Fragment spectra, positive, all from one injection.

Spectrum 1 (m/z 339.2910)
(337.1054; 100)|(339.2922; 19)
The ion is C21H39O3+. A better scan would help confirm this. Some main peaks are unassigned, so the spectrum may be mixed. Elutes at 7.1 min.

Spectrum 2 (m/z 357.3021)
(81.0714; 13)|(83.0481; 5) "C5H7O+"|(83.0798; 5)|(93.0704; 5) "C7H9+"|(94.0614; 4)|(95.0843; 9) "C7H11+"|(97.1044; 9)|(109.0976; 8)|(110.1045; 4)|(111.0782; 4)|(112.0853; 4)|(121.1001; 5) "C9H13+"|(123.1083; 4)|(135.1178; 7) "C10H15+"|(138.0652; 4)|(144.1501; 5)|(148.0076; 4)|(149.1328; 7) "C11H17+"|(155.1070; 5) "C9H15O2+"|(163.1506; 6)|(195.1752; 8) "C13H23O+"|(196.0530; 5)|(247.2443; 17)|(248.2450; 10)|(259.2227; 4)|(265.2533; 100) "C18H33O+ (C3H8O3 lost)"|(266.2557; 47)|(267.2557; 4)|(283.2729; 5)|(310.3077; 5)|(321.2747; 5)|(339.2893; 51) "C21H39O3+ (H2O lost)"|(340.2927; 25)|(355.2104; 7)|(355.2892; 13)|(357.2995; 10) "precursor"
The ion is C21H41O4+. A better scan would help confirm this. (p = 0.97). Elutes at 7.1 min.

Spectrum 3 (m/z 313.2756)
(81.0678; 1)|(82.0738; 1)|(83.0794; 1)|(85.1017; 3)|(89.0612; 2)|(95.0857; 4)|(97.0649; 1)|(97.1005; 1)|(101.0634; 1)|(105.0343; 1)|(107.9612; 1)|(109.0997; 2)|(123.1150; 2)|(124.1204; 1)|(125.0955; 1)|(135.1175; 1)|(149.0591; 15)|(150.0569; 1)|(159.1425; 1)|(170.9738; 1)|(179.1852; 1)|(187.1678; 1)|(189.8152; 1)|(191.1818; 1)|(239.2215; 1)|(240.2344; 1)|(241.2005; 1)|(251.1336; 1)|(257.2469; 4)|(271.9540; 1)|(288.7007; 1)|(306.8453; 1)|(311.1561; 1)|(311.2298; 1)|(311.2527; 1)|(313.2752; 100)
Tentative composition C19H37O3+. Elutes at 6.9 min.

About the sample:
Species: Homo sapiens
Instrument: impact
Extract: ethanol-water (9:1)
Method: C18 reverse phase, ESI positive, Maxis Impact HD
Time: day 24
Clinical group: healthy
Material: feces
Study: Malawi Legume Study
Accession: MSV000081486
